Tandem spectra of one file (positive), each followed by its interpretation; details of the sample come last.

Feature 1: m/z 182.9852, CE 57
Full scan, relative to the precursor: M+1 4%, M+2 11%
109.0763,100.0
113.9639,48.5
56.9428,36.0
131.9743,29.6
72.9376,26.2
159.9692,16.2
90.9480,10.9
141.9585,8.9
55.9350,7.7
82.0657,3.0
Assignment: Likely inorganic or metal-containing ion. RT = 1.3 min

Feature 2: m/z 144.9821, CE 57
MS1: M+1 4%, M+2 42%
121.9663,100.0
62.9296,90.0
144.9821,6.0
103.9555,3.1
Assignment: Likely inorganic or metal-containing ion. RT = 1.3 min

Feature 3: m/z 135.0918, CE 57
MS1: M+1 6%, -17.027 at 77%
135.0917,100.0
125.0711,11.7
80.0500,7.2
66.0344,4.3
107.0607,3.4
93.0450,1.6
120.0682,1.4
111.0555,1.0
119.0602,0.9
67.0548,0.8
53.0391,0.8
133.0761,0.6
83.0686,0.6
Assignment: Likely formula C8H10N2 ([M+H]+, ion C8H11N2+). RT = 1.3 min.
Assigned peaks: 53.0391: C4H5+ (loss of C4H6N2) | 66.0344: C4H4N+ (loss of C4H7N) | 67.0548: C5H7+ (loss of C3H4N2) | 80.0500: C5H6N+ (loss of C3H5N) | 93.0450: C5H5N2+ (loss of C3H6) | 107.0607: C6H7N2+ (loss of C2H4) | 119.0602: C7H7N2+ (loss of CH4) | 120.0682: C7H8N2+• | 135.0917: C8H11N2+ precursor
Possible structures for C8H10N2 [M+H]+ (probability): 5,6,7,8-tetrahydroquinoxaline, c1cnc2c(n1)CCCC2, p=0.12 | 2-Allyl-6-methylpyrazine, C=CCc1cncc(C)n1, p=0.06 | not listed, p=0.82

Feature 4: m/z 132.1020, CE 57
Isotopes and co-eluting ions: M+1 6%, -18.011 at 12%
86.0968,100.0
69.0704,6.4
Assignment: [M+H]+ of C6H13NO2; a weak lead is Leucine, CC(C)CC(N)C(=O)O or something close to it. Likely class: Carboxylic acids and derivatives. RT = 1.3 min.
Assigned peaks: 69.0704: C5H9+ (loss of CH5NO2) | 86.0968: C5H12N+ (loss of CH2O2)
Possible structures for C6H13NO2 [M+H]+ (probability): Leucine, CC(C)CC(N)C(=O)O, p=0.15 | Isoleucine, CCC(C)C(N)C(=O)O, p=0.10 | not listed, p=0.75

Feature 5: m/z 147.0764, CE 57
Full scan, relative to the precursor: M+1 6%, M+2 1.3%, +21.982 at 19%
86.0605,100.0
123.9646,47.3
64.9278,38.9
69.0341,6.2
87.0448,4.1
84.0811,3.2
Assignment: Tentatively 4-Ureido-butyric acid, NC(=O)NCCCC(=O)O (C5H10N2O3, [M+H]+). RT = 1.3 min.
Assigned peaks: 69.0341: C4H5O+ (loss of CH6N2O2) | 86.0605: C4H8NO+ (loss of CH3NO2) | 87.0448: C4H7O2+ (loss of CH4N2O)
Possible structures for C5H10N2O3 [M+H]+ (probability): 4-Ureido-butyric acid, NC(=O)NCCCC(=O)O, p=0.50 | not listed, p=0.50

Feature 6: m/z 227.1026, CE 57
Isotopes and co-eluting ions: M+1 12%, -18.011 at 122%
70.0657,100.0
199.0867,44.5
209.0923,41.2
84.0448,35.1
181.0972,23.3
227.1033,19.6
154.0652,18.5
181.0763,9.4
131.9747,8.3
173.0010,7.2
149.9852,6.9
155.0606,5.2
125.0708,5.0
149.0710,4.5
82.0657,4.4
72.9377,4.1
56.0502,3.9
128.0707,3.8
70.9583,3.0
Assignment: [M+H]+ of C10H14N2O4; a weak lead is Cyclo(Pro-Glu), O=C(O)CCC1NC(=O)C2CCCN2C1=O or something close to it. Likely class: Carboxylic acids and derivatives. RT = 1.3 min.
Assigned peaks: 70.0657: C4H8N+ (loss of C6H7NO4) | 82.0657: C5H8N+ (loss of C5H7NO4) | 84.0448: C4H6NO+ (loss of C6H9NO3) | 125.0708: C6H9N2O+ (loss of C4H6O3) | 149.0710: C8H9N2O+ (loss of C2H6O3) | 155.0606: C10H7N2+ (loss of H8O4) | 181.0972: C9H13N2O2+ (loss of CH2O2) | 209.0923: C10H13N2O3+ (loss of H2O) | 227.1033: C10H15N2O4+ precursor
Possible structures for C10H14N2O4 [M+H]+ (probability): Cyclo(Pro-Glu), O=C(O)CCC1NC(=O)C2CCCN2C1=O, p=0.57 | CC(C(=O)O)N1CC(=O)N2CCCC2C1=O, p=0.03 | not listed, p=0.40

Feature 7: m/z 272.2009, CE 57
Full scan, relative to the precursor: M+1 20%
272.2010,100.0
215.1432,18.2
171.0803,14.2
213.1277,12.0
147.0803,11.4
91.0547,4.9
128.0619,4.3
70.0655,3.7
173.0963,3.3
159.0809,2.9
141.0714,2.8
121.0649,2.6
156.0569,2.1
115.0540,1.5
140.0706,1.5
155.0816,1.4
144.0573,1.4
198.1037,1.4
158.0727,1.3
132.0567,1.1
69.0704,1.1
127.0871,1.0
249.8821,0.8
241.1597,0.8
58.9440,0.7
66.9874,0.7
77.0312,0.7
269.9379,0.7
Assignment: [M+H]+ of C18H25NO, probably Dextromethorphan, COc1ccc2c(c1)C13CCCCC1C(C2)N(C)CC3. RT = 1.3 min.
Assigned peaks: 69.0704: C5H9+ | 70.0655: C4H8N+ | 91.0547: C7H7+ benzyl/tropylium | 115.0540: C9H7+ (loss of C9H19NO) | 121.0649: C8H9O+ methoxybenzyl | 128.0619: C10H8+• | 147.0803: C10H11O+ (loss of C8H15N) | 156.0569: C11H8O+• | 159.0809: C11H11O+ (loss of C7H15N) | 171.0803: C12H11O+ (loss of C6H15N) | 173.0963: C12H13O+ (loss of C6H13N) | 213.1277: C15H17O+ (loss of C3H9N) | 215.1432: C15H19O+ (loss of C3H7N) | 241.1597: C17H21O+ (loss of CH5N) | 272.2010: C18H26NO+ precursor
Possible structures for C18H25NO [M+H]+ (probability): Dextromethorphan, COc1ccc2c(c1)C13CCCCC1C(C2)N(C)CC3, p=0.83 | not listed, p=0.17

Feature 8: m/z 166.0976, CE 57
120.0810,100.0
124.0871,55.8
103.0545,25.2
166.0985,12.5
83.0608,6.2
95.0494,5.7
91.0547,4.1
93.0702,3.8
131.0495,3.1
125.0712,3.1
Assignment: Likely formula C8H11N3O ([M+H]+, ion C8H12N3O+). The spectrum may be mixed. RT = 1.3 min

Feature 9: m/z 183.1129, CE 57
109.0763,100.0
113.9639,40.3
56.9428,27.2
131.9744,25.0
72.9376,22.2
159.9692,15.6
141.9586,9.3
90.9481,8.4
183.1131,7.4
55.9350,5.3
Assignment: Likely inorganic or metal-containing ion. This scan alone may not settle the call. The spectrum may be mixed. RT = 1.3 min

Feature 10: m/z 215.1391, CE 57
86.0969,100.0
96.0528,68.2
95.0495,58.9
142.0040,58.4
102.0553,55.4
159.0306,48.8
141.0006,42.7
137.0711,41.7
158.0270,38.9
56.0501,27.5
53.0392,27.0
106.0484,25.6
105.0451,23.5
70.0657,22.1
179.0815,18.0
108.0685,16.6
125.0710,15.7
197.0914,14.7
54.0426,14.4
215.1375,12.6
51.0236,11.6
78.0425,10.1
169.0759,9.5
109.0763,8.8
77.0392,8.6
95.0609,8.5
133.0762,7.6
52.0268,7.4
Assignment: Likely formula C10H18N2O3 ([M+H]+, ion C10H19N2O3+). The spectrum may be mixed. RT = 1.4 min.
Assigned peaks: 51.0236: C4H3+ (loss of C6H16N2O3) | 53.0392: C4H5+ (loss of C6H14N2O3) | 56.0501: C3H6N+ (loss of C7H13NO3) | 70.0657: C4H8N+ (loss of C6H11NO3) | 77.0392: C6H5+ (loss of C4H14N2O3) | 86.0969: C5H12N+ (loss of C5H7NO3) | 95.0495: C6H7O+ (loss of C4H12N2O2) | 95.0609: C5H7N2+ (loss of C5H12O3) | 102.0553: C4H8NO2+ (loss of C6H11NO) | 105.0451: C6H5N2+ (loss of C4H14O3) | 108.0685: C6H8N2+• | 109.0763: C6H9N2+ (loss of C4H10O3) | 125.0710: C6H9N2O+ (loss of C4H10O2) | 133.0762: C8H9N2+ (loss of C2H10O3) | 137.0711: C7H9N2O+ (loss of C3H10O2) | 215.1375: C10H19N2O3+ precursor

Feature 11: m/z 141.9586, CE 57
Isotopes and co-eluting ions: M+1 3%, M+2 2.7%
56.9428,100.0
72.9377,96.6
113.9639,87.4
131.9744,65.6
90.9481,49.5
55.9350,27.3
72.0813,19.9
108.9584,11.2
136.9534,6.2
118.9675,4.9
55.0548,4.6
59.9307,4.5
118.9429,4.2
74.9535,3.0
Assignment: Likely inorganic or metal-containing ion. RT = 1.4 min

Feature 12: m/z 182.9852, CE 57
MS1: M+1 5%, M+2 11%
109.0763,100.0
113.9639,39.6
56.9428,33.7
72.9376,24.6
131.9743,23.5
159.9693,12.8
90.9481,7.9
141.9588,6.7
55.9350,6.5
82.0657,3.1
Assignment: Likely inorganic or metal-containing ion. RT = 1.4 min

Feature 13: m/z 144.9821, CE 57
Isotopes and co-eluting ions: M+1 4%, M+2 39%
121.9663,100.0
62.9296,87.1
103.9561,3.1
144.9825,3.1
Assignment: Likely inorganic or metal-containing ion. RT = 1.4 min

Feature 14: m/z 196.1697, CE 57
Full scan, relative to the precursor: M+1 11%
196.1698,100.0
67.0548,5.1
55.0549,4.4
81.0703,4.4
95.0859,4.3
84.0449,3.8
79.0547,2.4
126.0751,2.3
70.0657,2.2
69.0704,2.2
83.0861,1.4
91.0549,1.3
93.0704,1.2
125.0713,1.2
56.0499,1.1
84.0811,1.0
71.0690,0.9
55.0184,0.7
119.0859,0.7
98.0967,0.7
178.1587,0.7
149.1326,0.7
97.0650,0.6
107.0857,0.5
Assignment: Likely formula C12H21NO ([M+H]+, ion C12H22NO+). RT = 1.4 min.
Assigned peaks: 55.0184: C3H3O+ (loss of C9H19N) | 55.0549: C4H7+ (loss of C8H15NO) | 56.0499: C3H6N+ (loss of C9H16O) | 67.0548: C5H7+ (loss of C7H15NO) | 69.0704: C5H9+ (loss of C7H13NO) | 70.0657: C4H8N+ (loss of C8H14O) | 79.0547: C6H7+ (loss of C6H15NO) | 81.0703: C6H9+ (loss of C6H13NO) | 83.0861: C6H11+ (loss of C6H11NO) | 84.0449: C4H6NO+ (loss of C8H16) | 84.0811: C5H10N+ (loss of C7H12O) | 91.0549: C7H7+ (loss of C5H15NO) | 93.0704: C7H9+ (loss of C5H13NO) | 95.0859: C7H11+ (loss of C5H11NO) | 97.0650: C6H9O+ (loss of C6H13N) | 98.0967: C6H12N+ (loss of C6H10O) | 107.0857: C8H11+ (loss of C4H11NO) | 119.0859: C9H11+ (loss of C3H11NO) | 149.1326: C11H17+ (loss of CH5NO) | 178.1587: C12H20N+ (loss of H2O) | 196.1698: C12H22NO+ precursor
Possible structures for C12H21NO [M+H]+ (probability): 5-[(E)-oct-1-enyl]pyrrolidin-2-one, CCCCCCC=CC1CCC(=O)N1, p=0.16 | not listed, p=0.84

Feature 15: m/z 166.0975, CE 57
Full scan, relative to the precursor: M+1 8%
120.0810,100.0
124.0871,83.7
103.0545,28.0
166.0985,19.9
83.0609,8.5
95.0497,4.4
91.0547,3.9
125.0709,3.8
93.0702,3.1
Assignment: Likely formula C8H11N3O ([M+H]+, ion C8H12N3O+). RT = 1.4 min

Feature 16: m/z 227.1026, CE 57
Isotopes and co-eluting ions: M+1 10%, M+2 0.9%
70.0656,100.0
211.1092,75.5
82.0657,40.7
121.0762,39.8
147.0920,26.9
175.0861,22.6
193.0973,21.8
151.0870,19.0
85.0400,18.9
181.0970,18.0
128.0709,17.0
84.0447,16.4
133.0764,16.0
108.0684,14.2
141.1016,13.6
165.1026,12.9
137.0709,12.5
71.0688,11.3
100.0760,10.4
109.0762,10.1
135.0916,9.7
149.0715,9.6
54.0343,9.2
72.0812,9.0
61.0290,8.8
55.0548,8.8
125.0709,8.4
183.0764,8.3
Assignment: Likely formula C10H14N2O4 ([M+H]+, ion C10H15N2O4+). RT = 1.4 min.
Assigned peaks: 54.0343: C3H4N+ (loss of C7H11NO4) | 55.0548: C4H7+ (loss of C6H8N2O4) | 61.0290: C2H5O2+ (loss of C8H10N2O2) | 70.0656: C4H8N+ (loss of C6H7NO4) | 72.0812: C4H10N+ (loss of C6H5NO4) | 82.0657: C5H8N+ (loss of C5H7NO4) | 84.0447: C4H6NO+ (loss of C6H9NO3) | 85.0400: C3H5N2O+ (loss of C7H10O3) | 100.0760: C5H10NO+ (loss of C5H5NO3) | 108.0684: C6H8N2+• | 109.0762: C6H9N2+ (loss of C4H6O4) | 121.0762: C7H9N2+ (loss of C3H6O4) | 125.0709: C6H9N2O+ (loss of C4H6O3) | 128.0709: C6H10NO2+ (loss of C4H5NO2) | 133.0764: C8H9N2+ (loss of C2H6O4) | 135.0916: C8H11N2+ (loss of C2H4O4) | 137.0709: C7H9N2O+ (loss of C3H6O3) | 147.0920: C9H11N2+ (loss of CH4O4) | 149.0715: C8H9N2O+ (loss of C2H6O3) | 151.0870: C8H11N2O+ (loss of C2H4O3) | 165.1026: C9H13N2O+ (loss of CH2O3) | 181.0970: C9H13N2O2+ (loss of CH2O2) | 183.0764: C8H11N2O3+ (loss of C2H4O)

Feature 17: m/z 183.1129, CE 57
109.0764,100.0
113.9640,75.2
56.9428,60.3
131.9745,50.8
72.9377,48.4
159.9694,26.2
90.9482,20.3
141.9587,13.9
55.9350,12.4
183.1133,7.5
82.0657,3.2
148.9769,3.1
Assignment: Likely inorganic or metal-containing ion. Possibly formed in the source. The spectrum may be mixed. RT = 1.4 min

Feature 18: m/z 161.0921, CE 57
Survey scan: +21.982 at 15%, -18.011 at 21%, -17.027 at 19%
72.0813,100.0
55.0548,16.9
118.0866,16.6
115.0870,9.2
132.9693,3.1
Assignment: [M+H]+ of C6H12N2O3, probably N-carbamoyl-valine, CC(C)C(NC(N)=O)C(=O)O. RT = 1.4 min.
Assigned peaks: 55.0548: C4H7+ (loss of C2H6N2O3) | 72.0813: C4H10N+ valine immonium | 115.0870: C5H11N2O+ (loss of CH2O2) | 118.0866: C5H12NO2+ (loss of HNCO)
Possible structures for C6H12N2O3 [M+H]+ (probability): N-carbamoyl-valine, CC(C)C(NC(N)=O)C(=O)O, p=0.80 | not listed, p=0.20

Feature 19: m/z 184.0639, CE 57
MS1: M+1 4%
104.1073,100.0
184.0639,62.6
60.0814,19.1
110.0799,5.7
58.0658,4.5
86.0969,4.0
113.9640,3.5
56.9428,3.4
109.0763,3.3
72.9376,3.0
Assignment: [M+H]+ of C5H13NO4S, probably choline sulfate, C[N+](C)(C)CCOS(=O)(=O)[O-]. RT = 1.4 min.
Assigned peaks: 58.0658: C3H8N+ dimethyliminium | 60.0814: C3H10N+ protonated trimethylamine | 86.0969: C5H12N+ (loss of H2O4S) | 104.1073: C5H14NO+ choline | 184.0639: C5H14NO4S+ precursor
Possible structures for C5H13NO4S [M+H]+ (probability): choline sulfate, C[N+](C)(C)CCOS(=O)(=O)[O-], p=0.82 | not listed, p=0.18

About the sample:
MS platform: Thermo Q Exactive HF hybrid Orbitrap
Sample metadata: run type: medium control; treatment: Dextromethorphanhydrobromidemonohydrate; dose: 20 µM; medium: Brain Heart Infusion; material: bacterial growth medium; sample source: bacterial growth media
Project: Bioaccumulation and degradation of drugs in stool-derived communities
